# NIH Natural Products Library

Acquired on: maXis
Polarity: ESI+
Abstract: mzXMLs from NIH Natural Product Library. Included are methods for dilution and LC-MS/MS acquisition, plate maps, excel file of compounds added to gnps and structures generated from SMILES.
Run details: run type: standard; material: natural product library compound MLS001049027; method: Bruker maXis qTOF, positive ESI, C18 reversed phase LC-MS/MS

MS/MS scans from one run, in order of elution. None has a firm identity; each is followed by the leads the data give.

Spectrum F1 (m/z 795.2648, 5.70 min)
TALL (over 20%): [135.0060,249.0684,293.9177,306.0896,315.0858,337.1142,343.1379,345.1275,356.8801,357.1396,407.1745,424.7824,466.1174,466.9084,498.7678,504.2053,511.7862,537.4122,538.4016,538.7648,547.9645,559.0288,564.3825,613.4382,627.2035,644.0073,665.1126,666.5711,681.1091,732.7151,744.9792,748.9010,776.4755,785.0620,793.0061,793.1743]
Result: Best ion formula, uncertain: C42H44NaO14+. Another ion of the same compound would help confirm this.

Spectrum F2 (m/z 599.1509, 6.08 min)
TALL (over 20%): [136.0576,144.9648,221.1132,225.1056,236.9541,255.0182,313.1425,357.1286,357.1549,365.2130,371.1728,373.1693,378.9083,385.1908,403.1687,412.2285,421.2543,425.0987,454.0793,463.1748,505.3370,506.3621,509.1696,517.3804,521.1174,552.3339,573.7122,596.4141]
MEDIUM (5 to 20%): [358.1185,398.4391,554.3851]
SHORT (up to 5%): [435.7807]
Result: No confident formula. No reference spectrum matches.

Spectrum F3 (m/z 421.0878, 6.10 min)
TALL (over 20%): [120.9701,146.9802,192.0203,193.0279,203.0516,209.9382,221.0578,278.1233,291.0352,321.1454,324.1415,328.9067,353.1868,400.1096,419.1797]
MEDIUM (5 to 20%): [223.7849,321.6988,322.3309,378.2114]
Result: Formula candidates: C19H21N2O5S2+ 0.17. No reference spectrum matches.

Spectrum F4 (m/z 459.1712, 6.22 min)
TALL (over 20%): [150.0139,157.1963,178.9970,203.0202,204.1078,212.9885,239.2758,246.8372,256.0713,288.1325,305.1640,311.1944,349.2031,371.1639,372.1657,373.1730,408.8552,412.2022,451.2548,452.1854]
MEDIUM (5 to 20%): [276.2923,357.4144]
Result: Mass differences fit C3H2O3 to 373.1730. By mass alone: 157.1963 C11H25+. No confident formula. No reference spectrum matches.

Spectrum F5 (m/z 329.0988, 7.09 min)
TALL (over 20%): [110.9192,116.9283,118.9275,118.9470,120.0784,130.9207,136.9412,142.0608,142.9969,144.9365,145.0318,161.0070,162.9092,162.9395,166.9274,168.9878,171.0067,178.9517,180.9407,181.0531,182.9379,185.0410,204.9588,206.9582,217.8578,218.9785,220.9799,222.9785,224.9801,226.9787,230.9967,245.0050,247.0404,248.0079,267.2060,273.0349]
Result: Mass differences fit C4H8 to 273.0349. By mass alone: 142.9969 C5H3O5+. No confident formula. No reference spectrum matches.

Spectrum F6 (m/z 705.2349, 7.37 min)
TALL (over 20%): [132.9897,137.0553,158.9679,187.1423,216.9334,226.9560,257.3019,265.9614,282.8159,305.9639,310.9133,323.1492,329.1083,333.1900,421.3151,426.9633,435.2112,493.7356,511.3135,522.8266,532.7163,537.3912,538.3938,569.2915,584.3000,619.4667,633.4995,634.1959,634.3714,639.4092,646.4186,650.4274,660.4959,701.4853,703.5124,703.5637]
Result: No confident formula. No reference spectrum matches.

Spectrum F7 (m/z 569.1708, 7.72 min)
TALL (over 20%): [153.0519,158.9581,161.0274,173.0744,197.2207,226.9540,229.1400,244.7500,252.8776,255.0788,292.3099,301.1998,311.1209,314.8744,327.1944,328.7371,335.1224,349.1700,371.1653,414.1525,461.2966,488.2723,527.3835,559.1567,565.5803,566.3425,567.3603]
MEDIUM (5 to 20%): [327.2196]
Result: Formula candidates: C24H33N4O8S2+ 0.09. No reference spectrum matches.

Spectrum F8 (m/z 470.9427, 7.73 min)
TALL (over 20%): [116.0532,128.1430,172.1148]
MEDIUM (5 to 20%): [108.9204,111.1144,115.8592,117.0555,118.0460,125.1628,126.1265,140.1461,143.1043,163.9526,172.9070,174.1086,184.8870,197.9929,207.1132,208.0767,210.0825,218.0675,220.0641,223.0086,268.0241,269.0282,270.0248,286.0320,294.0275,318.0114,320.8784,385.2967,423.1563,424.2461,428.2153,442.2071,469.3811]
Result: By mass alone: 128.1430 C8H18N+, 126.1265 C8H16N+. No confident formula. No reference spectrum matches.

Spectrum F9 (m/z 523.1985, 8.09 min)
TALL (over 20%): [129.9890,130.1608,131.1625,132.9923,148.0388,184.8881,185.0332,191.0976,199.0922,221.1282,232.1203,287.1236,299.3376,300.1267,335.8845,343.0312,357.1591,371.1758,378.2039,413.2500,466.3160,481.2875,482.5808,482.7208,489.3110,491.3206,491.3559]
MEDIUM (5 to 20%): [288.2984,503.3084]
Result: Mass differences fit C12H20O10 to 199.0922. By mass alone: 130.1608 C8H20N+. No confident formula. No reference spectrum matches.

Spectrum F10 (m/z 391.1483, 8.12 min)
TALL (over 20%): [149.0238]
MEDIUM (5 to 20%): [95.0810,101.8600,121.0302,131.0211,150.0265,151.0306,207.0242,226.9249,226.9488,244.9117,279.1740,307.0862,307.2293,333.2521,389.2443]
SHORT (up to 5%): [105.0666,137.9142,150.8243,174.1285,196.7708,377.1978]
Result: Formula candidates: C19H23N2O7+ 0.15. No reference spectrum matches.

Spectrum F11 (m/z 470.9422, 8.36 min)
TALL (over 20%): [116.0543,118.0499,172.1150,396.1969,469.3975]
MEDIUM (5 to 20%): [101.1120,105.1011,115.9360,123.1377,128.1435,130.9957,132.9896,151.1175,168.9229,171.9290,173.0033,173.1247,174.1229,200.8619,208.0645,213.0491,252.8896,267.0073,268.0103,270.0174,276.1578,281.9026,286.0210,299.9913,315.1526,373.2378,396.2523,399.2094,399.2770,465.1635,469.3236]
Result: By mass alone: 128.1435 C8H18N+, 118.0499 C4H8NO3+, 105.1011 C4H13N2O+. No confident formula. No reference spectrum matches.

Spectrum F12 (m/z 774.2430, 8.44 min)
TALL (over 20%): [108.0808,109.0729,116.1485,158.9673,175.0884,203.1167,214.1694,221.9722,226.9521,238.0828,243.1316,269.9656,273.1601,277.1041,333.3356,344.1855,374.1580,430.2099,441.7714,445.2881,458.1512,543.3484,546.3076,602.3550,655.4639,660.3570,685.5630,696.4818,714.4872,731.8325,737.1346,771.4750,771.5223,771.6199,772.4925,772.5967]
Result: Best ion formula, uncertain: C33H44NO20+. A better scan would help confirm this. Some main peaks are unassigned, so the spectrum may be mixed.

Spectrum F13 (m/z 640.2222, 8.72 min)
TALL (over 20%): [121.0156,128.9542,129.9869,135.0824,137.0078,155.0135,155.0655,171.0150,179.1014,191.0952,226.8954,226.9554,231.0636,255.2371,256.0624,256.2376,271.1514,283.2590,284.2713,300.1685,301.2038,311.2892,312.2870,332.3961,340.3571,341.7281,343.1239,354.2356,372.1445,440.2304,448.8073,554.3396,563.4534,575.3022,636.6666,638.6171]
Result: Best ion formula, uncertain: C29H38NO15+.

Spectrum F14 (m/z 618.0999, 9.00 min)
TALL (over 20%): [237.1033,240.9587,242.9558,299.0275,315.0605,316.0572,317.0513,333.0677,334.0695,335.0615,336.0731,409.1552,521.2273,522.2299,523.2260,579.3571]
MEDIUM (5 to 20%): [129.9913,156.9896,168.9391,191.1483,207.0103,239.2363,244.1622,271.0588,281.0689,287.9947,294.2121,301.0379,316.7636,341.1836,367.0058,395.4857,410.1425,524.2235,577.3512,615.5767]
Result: Best ion formula, uncertain: C29H27Cl3N3O6+. A better scan would help confirm this.
Fragment ions: 129.9913 CH5ClNO4+; 242.9558 C5H5Cl2N2O5+
Structure candidates for C29H26Cl3N3O6 [M+H]+, most likely first: CC(C)(O)c1onc(-c2c(Cl)cccc2Cl)c1COc1ccc(C2(O)CCN(c3ccc(C(=O)O)cn3)C2)c(Cl)c1 (0.13); CC(C)(O)c1onc(-c2cccc(Cl)c2Cl)c1COc1ccc(C2(O)CCN(c3ccc(C(=O)O)cn3)C2)c(Cl)c1 (0.11); none of these (0.76)
